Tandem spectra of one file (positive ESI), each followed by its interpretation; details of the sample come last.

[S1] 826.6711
peak_mz=197.0809 | h=100 | label=C10H13O4+
peak_mz=95.0855 | h=37 | label=C7H11+
peak_mz=109.1012 | h=23 | label=C8H13+
peak_mz=81.0701 | h=14 | label=C6H9+
peak_mz=149.1324 | h=11 | label=C11H17+
peak_mz=107.0856 | h=9 | label=C8H11+
peak_mz=93.0699 | h=9 | label=C7H9+
peak_mz=621.7250 | h=7
peak_mz=351.2769 | h=7
peak_mz=253.2393 | h=6
ID: Best ion formula, uncertain: C55H88NO4+. Estimated probability 0.71. Eluted at 6.3 min.
Candidates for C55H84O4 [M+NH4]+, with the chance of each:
  CCC(C)=CCCC(C)=CCCC(C)=CCCC(C)=CCCC(C)=CCCC(C)=CCCC(C)=CCCC(C)=CCCC1(C)C=Cc2c(C)c(O)c(OC)c(OC)c2O1: 0.08
  C=CC(C)=CCCC(C)=CCCC(C)=CCCC(C)=CCCC(C)=CCCC(C)=CCCC(C)=CCCC(C)=CCCC(C)=CCc1c(C)c(O)c(OC)c(OC)c1O (in silico): 0.07
  none of these: 0.85

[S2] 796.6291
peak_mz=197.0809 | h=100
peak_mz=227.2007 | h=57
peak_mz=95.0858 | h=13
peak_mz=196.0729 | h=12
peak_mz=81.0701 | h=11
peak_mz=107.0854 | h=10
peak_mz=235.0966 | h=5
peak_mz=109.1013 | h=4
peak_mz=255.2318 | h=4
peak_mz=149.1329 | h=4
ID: By mass alone: 107.0854 C8H11+, 95.0858 C7H11+, 81.0701 C6H9+. Eluted at 6.3 min.

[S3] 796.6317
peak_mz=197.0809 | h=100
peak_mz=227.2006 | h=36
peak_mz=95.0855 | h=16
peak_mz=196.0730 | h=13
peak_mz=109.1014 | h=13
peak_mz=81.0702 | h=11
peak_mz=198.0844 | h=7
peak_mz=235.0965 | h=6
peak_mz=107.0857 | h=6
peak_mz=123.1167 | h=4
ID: By mass alone: 109.1014 C8H13+, 107.0857 C8H11+, 95.0855 C7H11+, 81.0702 C6H9+. Eluted at 6.3 min.

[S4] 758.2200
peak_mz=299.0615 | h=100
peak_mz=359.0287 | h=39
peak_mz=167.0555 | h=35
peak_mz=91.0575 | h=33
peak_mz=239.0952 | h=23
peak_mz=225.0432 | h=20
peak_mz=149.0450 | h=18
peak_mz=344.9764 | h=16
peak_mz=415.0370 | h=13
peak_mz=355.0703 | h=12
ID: Likely siloxane background ion. Estimated probability 0.95. Eluted at 6.4 min.

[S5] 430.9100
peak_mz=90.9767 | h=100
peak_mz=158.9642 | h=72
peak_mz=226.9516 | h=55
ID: Likely inorganic or metal-containing ion. Estimated probability 0.80. Eluted at 6.4 min.

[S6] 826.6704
peak_mz=197.0807 | h=100 | label=C10H13O4+
peak_mz=81.0701 | h=24 | label=C6H9+
peak_mz=95.0855 | h=21 | label=C7H11+
peak_mz=149.1327 | h=15 | label=C11H17+
peak_mz=109.1012 | h=15 | label=C8H13+
peak_mz=107.0856 | h=14 | label=C8H11+
peak_mz=121.1013 | h=14 | label=C9H13+
peak_mz=105.0699 | h=7 | label=C8H9+
peak_mz=123.1170 | h=6 | label=C9H15+
peak_mz=93.0702 | h=5 | label=C7H9+
ID: Best ion formula, uncertain: C55H88NO4+. Estimated probability 0.71. Eluted at 6.4 min.
Candidates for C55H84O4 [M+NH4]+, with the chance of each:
  CCC(C)=CCCC(C)=CCCC(C)=CCCC(C)=CCCC(C)=CCCC(C)=CCCC(C)=CCCC(C)=CCCC1(C)C=Cc2c(C)c(O)c(OC)c(OC)c2O1: 0.08
  C=CC(C)=CCCC(C)=CCCC(C)=CCCC(C)=CCCC(C)=CCCC(C)=CCCC(C)=CCCC(C)=CCCC(C)=CCc1c(C)c(O)c(OC)c(OC)c1O (in silico): 0.07
  none of these: 0.85

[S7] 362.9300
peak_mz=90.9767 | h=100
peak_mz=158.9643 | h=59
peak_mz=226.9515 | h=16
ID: Probably not a sample metabolite as such: salt cluster ion, C2H9O10SNa6+. Estimated probability 0.97. Eluted at 6.5 min.

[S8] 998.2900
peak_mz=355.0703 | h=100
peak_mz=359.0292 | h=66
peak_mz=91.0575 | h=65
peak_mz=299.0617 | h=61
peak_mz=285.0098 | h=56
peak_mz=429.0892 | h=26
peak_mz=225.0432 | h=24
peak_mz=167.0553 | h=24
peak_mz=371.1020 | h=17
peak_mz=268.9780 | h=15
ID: Likely siloxane background ion. Estimated probability 0.95. Eluted at 6.5 min.

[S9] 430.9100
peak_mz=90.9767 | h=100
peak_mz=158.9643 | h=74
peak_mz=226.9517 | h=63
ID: Likely inorganic or metal-containing ion. Estimated probability 0.80. Eluted at 6.5 min.

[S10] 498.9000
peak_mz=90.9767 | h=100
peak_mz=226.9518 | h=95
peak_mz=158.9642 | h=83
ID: Probably not a sample metabolite as such: salt cluster ion, C7H3O10F6Na6+. Estimated probability 0.96. Eluted at 6.5 min.

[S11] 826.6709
peak_mz=197.0809 | h=100 | label=C10H13O4+
peak_mz=81.0702 | h=31 | label=C6H9+
peak_mz=109.1011 | h=29 | label=C8H13+
peak_mz=95.0859 | h=28 | label=C7H11+
peak_mz=121.1017 | h=16 | label=C9H13+
peak_mz=135.1170 | h=14 | label=C10H15+
peak_mz=123.1168 | h=13 | label=C9H15+
peak_mz=107.0858 | h=8 | label=C8H11+
peak_mz=149.1333 | h=8 | label=C11H17+
peak_mz=161.1329 | h=7 | label=C12H17+
ID: Best ion formula, uncertain: C55H88NO4+. Estimated probability 0.71. Eluted at 6.5 min.
Candidates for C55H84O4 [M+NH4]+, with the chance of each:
  CCC(C)=CCCC(C)=CCCC(C)=CCCC(C)=CCCC(C)=CCCC(C)=CCCC(C)=CCCC(C)=CCCC1(C)C=Cc2c(C)c(O)c(OC)c(OC)c2O1: 0.08
  C=CC(C)=CCCC(C)=CCCC(C)=CCCC(C)=CCCC(C)=CCCC(C)=CCCC(C)=CCCC(C)=CCCC(C)=CCc1c(C)c(O)c(OC)c(OC)c1O (in silico): 0.07
  none of these: 0.85

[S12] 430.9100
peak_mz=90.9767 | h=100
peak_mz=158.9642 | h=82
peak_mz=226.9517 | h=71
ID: Likely inorganic or metal-containing ion. Estimated probability 0.80. Eluted at 6.6 min.

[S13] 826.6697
peak_mz=197.0807 | h=100 | label=C10H13O4+
peak_mz=95.0854 | h=26 | label=C7H11+
peak_mz=81.0701 | h=22 | label=C6H9+
peak_mz=121.1011 | h=20 | label=C9H13+
peak_mz=107.0857 | h=18 | label=C8H11+
peak_mz=109.1013 | h=18 | label=C8H13+
peak_mz=123.1171 | h=9 | label=C9H15+
peak_mz=93.0700 | h=8 | label=C7H9+
peak_mz=149.1325 | h=7 | label=C11H17+
peak_mz=147.1168 | h=6 | label=C11H15+
ID: Best ion formula, uncertain: C55H88NO4+. Estimated probability 0.71. Eluted at 6.6 min.
Candidates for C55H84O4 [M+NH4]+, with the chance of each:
  CCC(C)=CCCC(C)=CCCC(C)=CCCC(C)=CCCC(C)=CCCC(C)=CCCC(C)=CCCC(C)=CCCC1(C)C=Cc2c(C)c(O)c(OC)c(OC)c2O1: 0.08
  C=CC(C)=CCCC(C)=CCCC(C)=CCCC(C)=CCCC(C)=CCCC(C)=CCCC(C)=CCCC(C)=CCCC(C)=CCc1c(C)c(O)c(OC)c(OC)c1O (in silico): 0.07
  none of these: 0.85

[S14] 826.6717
peak_mz=197.0808 | h=100 | label=C10H13O4+
peak_mz=81.0700 | h=35 | label=C6H9+
peak_mz=95.0856 | h=26 | label=C7H11+
peak_mz=121.1011 | h=22 | label=C9H13+
peak_mz=149.1325 | h=12 | label=C11H17+
peak_mz=109.1010 | h=12 | label=C8H13+
peak_mz=123.1166 | h=10 | label=C9H15+
peak_mz=79.0547 | h=9 | label=C6H7+
peak_mz=107.0855 | h=8 | label=C8H11+
peak_mz=133.1012 | h=8 | label=C10H13+
ID: Best ion formula, uncertain: C55H88NO4+. Estimated probability 0.71. Eluted at 6.6 min.
Candidates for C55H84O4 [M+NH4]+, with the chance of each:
  CCC(C)=CCCC(C)=CCCC(C)=CCCC(C)=CCCC(C)=CCCC(C)=CCCC(C)=CCCC(C)=CCCC1(C)C=Cc2c(C)c(O)c(OC)c(OC)c2O1: 0.08
  C=CC(C)=CCCC(C)=CCCC(C)=CCCC(C)=CCCC(C)=CCCC(C)=CCCC(C)=CCCC(C)=CCCC(C)=CCc1c(C)c(O)c(OC)c(OC)c1O (in silico): 0.07
  none of these: 0.85

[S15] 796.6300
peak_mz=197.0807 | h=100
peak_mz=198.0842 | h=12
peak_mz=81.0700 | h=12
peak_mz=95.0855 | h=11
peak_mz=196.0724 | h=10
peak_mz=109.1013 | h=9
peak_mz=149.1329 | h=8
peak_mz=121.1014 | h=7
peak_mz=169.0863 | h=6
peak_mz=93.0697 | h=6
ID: By mass alone: 149.1329 C11H17+, 121.1014 C9H13+, 109.1013 C8H13+, 95.0855 C7H11+, 93.0697 C7H9+, 81.0700 C6H9+. Eluted at 6.6 min.

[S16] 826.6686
peak_mz=197.0809 | h=100 | label=C10H13O4+
peak_mz=81.0701 | h=33 | label=C6H9+
peak_mz=95.0854 | h=24 | label=C7H11+
peak_mz=121.1016 | h=12 | label=C9H13+
peak_mz=109.1010 | h=11 | label=C8H13+
peak_mz=119.0855 | h=9 | label=C9H11+
peak_mz=107.0853 | h=8 | label=C8H11+
peak_mz=149.1328 | h=8 | label=C11H17+
peak_mz=474.6794 | h=7
peak_mz=137.1325 | h=6 | label=C10H17+
ID: Best ion formula, uncertain: C55H88NO4+. Estimated probability 0.71. Eluted at 6.6 min.
Candidates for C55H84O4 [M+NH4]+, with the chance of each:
  CCC(C)=CCCC(C)=CCCC(C)=CCCC(C)=CCCC(C)=CCCC(C)=CCCC(C)=CCCC(C)=CCCC1(C)C=Cc2c(C)c(O)c(OC)c(OC)c2O1: 0.08
  C=CC(C)=CCCC(C)=CCCC(C)=CCCC(C)=CCCC(C)=CCCC(C)=CCCC(C)=CCCC(C)=CCCC(C)=CCc1c(C)c(O)c(OC)c(OC)c1O (in silico): 0.07
  none of these: 0.85

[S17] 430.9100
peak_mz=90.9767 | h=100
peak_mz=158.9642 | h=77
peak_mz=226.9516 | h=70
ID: Likely inorganic or metal-containing ion. Estimated probability 0.80. Eluted at 6.7 min.

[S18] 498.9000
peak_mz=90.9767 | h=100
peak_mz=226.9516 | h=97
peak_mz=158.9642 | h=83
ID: Probably not a sample metabolite as such: salt cluster ion, C7H3O10F6Na6+. Estimated probability 0.96. Eluted at 6.7 min.

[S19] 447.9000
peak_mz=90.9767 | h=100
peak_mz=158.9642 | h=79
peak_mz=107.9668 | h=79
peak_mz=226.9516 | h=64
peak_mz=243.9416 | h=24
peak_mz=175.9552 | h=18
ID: Likely inorganic or metal-containing ion. Estimated probability 0.80. Eluted at 6.7 min.

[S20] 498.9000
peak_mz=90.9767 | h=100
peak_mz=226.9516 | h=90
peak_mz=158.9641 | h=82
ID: Probably not a sample metabolite as such: salt cluster ion, C7H3O10F6Na6+. Estimated probability 0.96. Eluted at 6.8 min.

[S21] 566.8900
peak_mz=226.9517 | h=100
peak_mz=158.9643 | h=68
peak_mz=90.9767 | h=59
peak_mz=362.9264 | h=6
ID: Likely inorganic or metal-containing ion. Estimated probability 0.80. Eluted at 6.8 min.

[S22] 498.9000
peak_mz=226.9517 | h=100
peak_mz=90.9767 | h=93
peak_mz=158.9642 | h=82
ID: Probably not a sample metabolite as such: salt cluster ion, C7H3O10F6Na6+. Estimated probability 0.96. Eluted at 6.9 min.

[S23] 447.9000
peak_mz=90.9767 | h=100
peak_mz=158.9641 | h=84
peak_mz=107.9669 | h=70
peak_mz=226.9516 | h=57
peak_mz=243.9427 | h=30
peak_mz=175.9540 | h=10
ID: Likely inorganic or metal-containing ion. Estimated probability 0.80. Eluted at 6.9 min.

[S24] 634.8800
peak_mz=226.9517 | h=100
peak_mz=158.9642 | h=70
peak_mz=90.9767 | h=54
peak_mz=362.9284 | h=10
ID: Likely inorganic or metal-containing ion. Estimated probability 0.80. Eluted at 6.9 min.

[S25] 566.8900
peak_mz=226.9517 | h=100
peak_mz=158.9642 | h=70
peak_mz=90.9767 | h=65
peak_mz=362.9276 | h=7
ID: Likely inorganic or metal-containing ion. Estimated probability 0.80. Eluted at 6.9 min.

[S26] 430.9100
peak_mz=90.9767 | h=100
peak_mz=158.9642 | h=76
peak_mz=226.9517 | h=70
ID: Likely inorganic or metal-containing ion. Estimated probability 0.80. Eluted at 6.9 min.

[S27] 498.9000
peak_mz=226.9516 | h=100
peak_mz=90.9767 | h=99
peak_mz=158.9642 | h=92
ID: Probably not a sample metabolite as such: salt cluster ion, C7H3O10F6Na6+. Estimated probability 0.96. Eluted at 6.9 min.

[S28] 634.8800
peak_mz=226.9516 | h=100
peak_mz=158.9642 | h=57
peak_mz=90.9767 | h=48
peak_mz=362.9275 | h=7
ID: Likely inorganic or metal-containing ion. Estimated probability 0.80. Eluted at 7.0 min.

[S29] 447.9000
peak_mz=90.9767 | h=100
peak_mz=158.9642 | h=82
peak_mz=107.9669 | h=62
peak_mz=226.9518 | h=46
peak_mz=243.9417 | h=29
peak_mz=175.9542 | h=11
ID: Likely inorganic or metal-containing ion. Estimated probability 0.80. Eluted at 7.0 min.

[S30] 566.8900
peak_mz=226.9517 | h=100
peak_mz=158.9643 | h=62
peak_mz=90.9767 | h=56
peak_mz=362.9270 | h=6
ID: Likely inorganic or metal-containing ion. Estimated probability 0.80. Eluted at 7.0 min.

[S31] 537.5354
peak_mz=282.2790 | h=100 | label=C18H36NO+
peak_mz=281.2949 | h=31 | label=C18H37N2+
peak_mz=299.3055 | h=21 | label=C18H39N2O+
peak_mz=537.5363 | h=7 | label=C34H69N2O2+ (precursor)
ID: [M+H]+ of C34H68N2O2; probably N-[2-(hexadecanoylamino)ethyl]hexadecanamide, CCCCCCCCCCCCCCCC(=O)NCCNC(=O)CCCCCCCCCCCCCCC or a near isomer. Class: Fatty Acyls. Estimated probability 0.73. Eluted at 7.0 min.
Candidates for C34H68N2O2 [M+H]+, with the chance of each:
  N-[2-(hexadecanoylamino)ethyl]hexadecanamide, CCCCCCCCCCCCCCCC(=O)NCCNC(=O)CCCCCCCCCCCCCCC: 0.73
  2-hexyl-N-[2-(2-hexyldecanoylamino)ethyl]decanamide, CCCCCCCCC(CCCCCC)C(=O)NCCNC(=O)C(CCCCCC)CCCCCCCC: 0.04
  none of these: 0.23

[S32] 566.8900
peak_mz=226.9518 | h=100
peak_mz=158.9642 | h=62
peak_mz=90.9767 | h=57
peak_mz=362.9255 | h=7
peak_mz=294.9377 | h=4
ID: Likely inorganic or metal-containing ion. Estimated probability 0.80. Eluted at 7.1 min.

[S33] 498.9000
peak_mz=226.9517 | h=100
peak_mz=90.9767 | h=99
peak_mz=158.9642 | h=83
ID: Probably not a sample metabolite as such: salt cluster ion, C7H3O10F6Na6+. Estimated probability 0.96. Eluted at 7.1 min.

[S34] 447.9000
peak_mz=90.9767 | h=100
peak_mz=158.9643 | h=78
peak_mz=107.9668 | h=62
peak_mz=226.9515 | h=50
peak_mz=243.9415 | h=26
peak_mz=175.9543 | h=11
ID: Likely inorganic or metal-containing ion. Estimated probability 0.80. Eluted at 7.2 min.

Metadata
Instrument: Q Exactive
Run type: medium control
Medium: LB
Study: Pseud Bac timecourse
